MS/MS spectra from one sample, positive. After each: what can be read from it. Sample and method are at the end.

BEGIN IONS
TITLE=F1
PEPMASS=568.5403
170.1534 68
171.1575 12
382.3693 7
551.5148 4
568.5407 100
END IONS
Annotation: Ranked ion formulas (unconfirmed): C34H70N3O3+ (66% of fragment height). Top candidate: [M+H]+ of C34H69N3O3. If C34H70N3O3+: peaks explained: 551.5148 C34H67N2O3+, 382.3693 C24H48NO2+, 170.1534 C10H20NO+. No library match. It comes off at 8.8 min.

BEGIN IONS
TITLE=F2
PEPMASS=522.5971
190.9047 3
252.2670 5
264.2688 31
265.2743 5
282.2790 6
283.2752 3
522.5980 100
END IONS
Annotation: Ion formula C36H76N+; adduct and structure open. A better scan would help confirm this. It comes off at 11.4 min.

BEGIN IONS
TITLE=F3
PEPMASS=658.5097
89.0596 34 C4H9O2+
133.0859 100 C6H13O3+
134.0890 5
175.0951 5
177.1122 42 C8H17O4+
184.0741 5
221.1391 9 C10H21O5+
265.1637 6 C12H25O6+
339.2942 4
415.2555 6 C18H39O10+
459.2805 62 C20H43O11+
460.2806 13
493.3843 4
658.5117 16 C33H72NO11+ precursor
END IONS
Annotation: C33H72NO11+; most likely C33H68O11 as [M+NH4]+. No structure assigned. Estimated probability 0.89. It comes off at 8.1 min.
Ranked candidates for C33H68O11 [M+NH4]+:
  CCCCCCCCCCCC(C)OCCOCCOCCOCCOCCOCCOCCOCCOCCOCCO: 13%
  C13-Alcohol-10-ethoxylate, CCCCCCCCCCCCCOCCOCCOCCOCCOCCOCCOCCOCCOCCOCCO: 11%
  other: 76%

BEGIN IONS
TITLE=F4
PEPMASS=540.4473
89.0601 64
90.0649 4
133.0854 100
134.0885 10
151.0963 4 C6H15O4+
177.1121 41
195.1262 5
221.1435 5
239.1508 14 C13H21NO3+•
283.1738 6 C12H27O7+
327.2016 61 C14H31O8+
328.2046 14
END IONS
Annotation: C28H62NO8+; most likely C28H58O8 as [M+NH4]+. No structure assigned. Estimated probability 0.81. It comes off at 8.5 min.
Ranked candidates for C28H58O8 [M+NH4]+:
  CCCCCCCCCCCCCCOCCOCCOCCOCCOCCOCCOCCO: 51%
  CCCCCCCCCCCCC(C)OCCOCCOCCOCCOCCOCCOCCO (in silico): 3%
  other: 46%

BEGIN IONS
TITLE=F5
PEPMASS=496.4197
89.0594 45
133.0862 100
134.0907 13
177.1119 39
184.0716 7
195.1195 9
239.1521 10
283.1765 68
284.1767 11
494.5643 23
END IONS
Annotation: C26H58NO7+; most likely C26H54O7 as [M+NH4]+. No structure assigned. Estimated probability 0.89. It comes off at 8.5 min.
Ranked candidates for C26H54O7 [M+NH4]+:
  3,6,9,12,15,18-Hexaoxadotriacontan-1-ol, CCCCCCCCCCCCCCOCCOCCOCCOCCOCCOCCO: 30%
  CCCCCCCCCCCCC(C)OCCOCCOCCOCCOCCOCCO (in silico): 7%
  other: 63%

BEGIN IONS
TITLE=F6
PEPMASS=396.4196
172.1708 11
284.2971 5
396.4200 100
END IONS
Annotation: Ion formula probably C26H54NO+. A better scan would help confirm this. It comes off at 10.9 min.

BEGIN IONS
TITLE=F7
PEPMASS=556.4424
89.0597 50 C4H9O2+
133.0855 100 C6H13O3+
134.0901 9
177.1121 44 C8H17O4+
221.1384 7 C10H21O5+
239.1500 4
283.1741 4 C12H27O7+
327.2001 8 C14H31O8+
371.2270 58 C16H35O9+
372.2331 13
556.4367 4 C28H62NO9+ precursor
END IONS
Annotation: Likely Octaethylene glycol monododecyl ether, CCCCCCCCCCCCOCCOCCOCCOCCOCCOCCOCCOCCO or a close isomer (C28H58O9, [M+NH4]+). Estimated probability 0.73. It comes off at 7.7 min.
Ranked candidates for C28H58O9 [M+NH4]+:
  Octaethylene glycol monododecyl ether, CCCCCCCCCCCCOCCOCCOCCOCCOCCOCCOCCOCCO: 73%
  other: 27%

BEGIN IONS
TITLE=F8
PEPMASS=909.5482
283.0201 100
284.0215 7
305.9819 69
306.9836 5
341.3054 6 C21H41O3+
605.5542 5
627.5363 15 C41H71O4+
628.5371 11
629.5372 4
649.5209 12 C43H69O4+
650.5227 6
909.5485 45 C47H83NaO13P+ precursor
END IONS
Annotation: C47H83NaO13P+; most likely C47H83O13P as [M+Na]+. No structure assigned. Estimated probability 0.73. It comes off at 10.1 min.

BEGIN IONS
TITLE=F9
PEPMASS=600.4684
89.0590 49 C4H9O2+
90.0635 7
133.0859 100 C6H13O3+
134.0885 6
175.0982 7
177.1125 48 C8H17O4+
221.1355 7
327.2040 5
371.2279 8 C16H35O9+
415.2549 61 C18H39O10+
416.2551 12
456.3386 5
END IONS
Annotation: Likely Polidocanol, CCCCCCCCCCCCOCCOCCOCCOCCOCCOCCOCCOCCOCCO or a close isomer (C30H62O10, [M+NH4]+). Estimated probability 0.73. It comes off at 7.7 min.
Ranked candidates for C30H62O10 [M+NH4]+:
  Polidocanol, CCCCCCCCCCCCOCCOCCOCCOCCOCCOCCOCCOCCOCCO: 73%
  other: 27%

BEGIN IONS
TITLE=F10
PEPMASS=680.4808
439.2079 15
440.2095 7
495.2663 82 C30H40O4P+
496.2717 28
497.2778 6
551.3300 100 C34H48O4P+
552.3313 32
553.3321 8
607.3923 80 C38H56O4P+
608.3948 44
609.4003 7
663.4523 60 C42H64O4P+
664.4584 26
665.4614 7
END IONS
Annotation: [M+NH4]+ of C42H63O4P, probably Tris(2,4-di-tert-butylphenyl)phosphate, CC(C)(C)c1ccc(OP(=O)(Oc2ccc(C(C)(C)C)cc2C(C)(C)C)Oc2ccc(C(C)(C)C)cc2C(C)(C)C)c(C(C)(C)C)c1. Estimated probability 0.80. It comes off at 11.8 min.
Ranked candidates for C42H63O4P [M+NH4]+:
  Tris(2,4-di-tert-butylphenyl)phosphate, CC(C)(C)c1ccc(OP(=O)(Oc2ccc(C(C)(C)C)cc2C(C)(C)C)Oc2ccc(C(C)(C)C)cc2C(C)(C)C)c(C(C)(C)C)c1: 80%
  other: 20%

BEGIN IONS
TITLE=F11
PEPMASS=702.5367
89.0600 34 C4H9O2+
133.0857 100 C6H13O3+
134.0895 5
177.1125 46 C8H17O4+
178.1152 4
184.0737 24
221.1353 7
503.3067 53 C22H47O12+
504.3083 13
516.3757 4
517.3865 5
700.4518 5
702.5361 21 C35H76NO12+ precursor
END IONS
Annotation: Ion formula probably C35H76NO12+. Estimated probability 0.63. It comes off at 8.1 min.
Ranked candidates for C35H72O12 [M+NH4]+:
  CCCCCCCCCCCCCOCCOCCOCCOCCOCCOCCOCCOCCOCCOCCOCCO: 26%
  CCCCCCCCCCCC(C)OCCOCCOCCOCCOCCOCCOCCOCCOCCOCCOCCO (in silico): 4%
  other: 70%

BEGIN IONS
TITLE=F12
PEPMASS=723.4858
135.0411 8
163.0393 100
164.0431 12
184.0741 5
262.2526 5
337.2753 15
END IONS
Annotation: Tentatively CCC=CCC=CCC=CCCCCCCCC(=O)OC(COC(=O)CCCCCCCCCCCCCCC)COP(=O)(O)OCC or a related isomer (C39H71O8P, [M+Na]+). The selected precursor is its M+2 isotope peak. Estimated probability 0.65. It comes off at 10.7 min.

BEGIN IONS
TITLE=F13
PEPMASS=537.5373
281.2956 13 C18H37N2+
282.2798 100 C18H36NO+
283.2834 18
299.3058 22 C18H39N2O+
END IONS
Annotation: Tentatively N-[2-(hexadecanoylamino)ethyl]hexadecanamide, CCCCCCCCCCCCCCCC(=O)NCCNC(=O)CCCCCCCCCCCCCCC or a related isomer (C34H68N2O2, [M+H]+). Class: Fatty Acyls. Estimated probability 0.68. It comes off at 12.0 min.
Ranked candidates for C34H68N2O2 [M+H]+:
  N-[2-(hexadecanoylamino)ethyl]hexadecanamide, CCCCCCCCCCCCCCCC(=O)NCCNC(=O)CCCCCCCCCCCCCCC: 68%
  other: 32%

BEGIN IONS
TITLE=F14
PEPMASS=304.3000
80.0495 12 C5H6N+
302.3048 3
304.2997 100 C21H38N+ precursor
END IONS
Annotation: [M]+ of C21H38N: Cetylpyridinium, CCCCCCCCCCCCCCCC[n+]1ccccc1, or an isomer much like it. Estimated probability 0.93. It comes off at 7.8 min.
Ranked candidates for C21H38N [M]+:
  Cetylpyridinium, CCCCCCCCCCCCCCCC[n+]1ccccc1: 93%
  other: 7%

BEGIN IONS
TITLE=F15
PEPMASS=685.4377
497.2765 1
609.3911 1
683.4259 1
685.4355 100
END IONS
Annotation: Ion formula probably C42H63NaO4P+. This ion alone may not settle the call. It comes off at 11.8 min.

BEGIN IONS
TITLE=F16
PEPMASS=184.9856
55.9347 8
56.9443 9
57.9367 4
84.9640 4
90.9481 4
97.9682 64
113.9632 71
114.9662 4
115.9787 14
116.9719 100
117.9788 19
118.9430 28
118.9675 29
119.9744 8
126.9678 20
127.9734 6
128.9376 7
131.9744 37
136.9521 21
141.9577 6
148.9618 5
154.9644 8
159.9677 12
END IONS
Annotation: Likely inorganic or metal-containing ion. A better scan would help confirm this. Estimated probability 0.78. It comes off at 13.3 min.

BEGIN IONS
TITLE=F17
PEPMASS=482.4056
89.0595 63
133.0857 100
134.0920 7
151.0931 4
177.1121 38
178.1161 5
195.1230 11 C8H19O5+
239.1519 14
283.1756 81 C12H27O7+
284.1808 11
337.2082 6
END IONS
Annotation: C25H56NO7+; most likely C25H52O7 as [M+NH4]+. No structure assigned. Estimated probability 0.88. It comes off at 8.2 min.
Ranked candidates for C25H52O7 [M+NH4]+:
  CCCCCCCCCCCCCOCCOCCOCCOCCOCCOCCO: 24%
  CCCCCCCCCCCC(C)OCCOCCOCCOCCOCCOCCO (in silico): 8%
  other: 68%

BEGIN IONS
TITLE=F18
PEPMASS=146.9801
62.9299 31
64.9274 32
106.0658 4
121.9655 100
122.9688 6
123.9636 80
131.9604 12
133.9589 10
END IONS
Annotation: Likely inorganic or metal-containing ion. Estimated probability 0.80. It comes off at 13.1 min.

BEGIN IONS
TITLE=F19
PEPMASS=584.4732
89.0600 34 C4H9O2+
133.0856 100 C6H13O3+
134.0882 6
177.1121 46 C8H17O4+
221.1375 6 C10H21O5+
283.1734 5
327.2021 10 C14H31O8+
371.2283 69 C16H35O9+
372.2317 12
558.0177 6
584.4724 6 C30H66NO9+ precursor
END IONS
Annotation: Ion formula probably C30H66NO9+. Estimated probability 0.66. It comes off at 8.5 min.
Ranked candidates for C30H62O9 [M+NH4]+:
  CCCCCCCCCCCCCCOCCOCCOCCOCCOCCOCCOCCOCCO: 47%
  other: 53%

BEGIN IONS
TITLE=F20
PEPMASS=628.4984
89.0591 41 C4H9O2+
133.0860 100 C6H13O3+
134.0906 7
177.1123 38 C8H17O4+
221.1392 12 C10H21O5+
239.1488 5 C10H23O6+
327.2019 7 C14H31O8+
371.2300 10
415.2549 69 C18H39O10+
416.2538 12
625.0384 7
628.4978 11 C32H70NO10+ precursor
END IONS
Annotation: C32H70NO10+; most likely C32H66O10 as [M+NH4]+. No structure assigned. Estimated probability 0.77. It comes off at 8.5 min.
Ranked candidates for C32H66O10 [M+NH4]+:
  CCCCCCCCCCCCCCOCCOCCOCCOCCOCCOCCOCCOCCOCCO: 29%
  CCCCCCCCCCCCC(C)OCCOCCOCCOCCOCCOCCOCCOCCOCCO (in silico): 4%
  other: 67%

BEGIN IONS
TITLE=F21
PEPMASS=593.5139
95.0852 7 C7H11+
109.1015 7 C8H13+
123.1165 6 C9H15+
239.2380 6 C16H31O+
245.2276 7
257.2486 4 C16H33O2+
263.2373 14 C18H31O+
313.2747 100 C19H37O3+
314.2783 23
337.2741 78 C21H37O3+
338.2780 19
575.5031 26 C37H67O4+
576.5060 12
END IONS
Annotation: Ion formula probably C37H69O5+. It comes off at 10.6 min.

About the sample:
Source given for the study: food metagenome
Instrument: maXis
Setting: food
Food type: Flavored_pasta
Extract: ethanol
Method: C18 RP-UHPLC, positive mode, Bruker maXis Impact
Material: rotini, boiled
Title: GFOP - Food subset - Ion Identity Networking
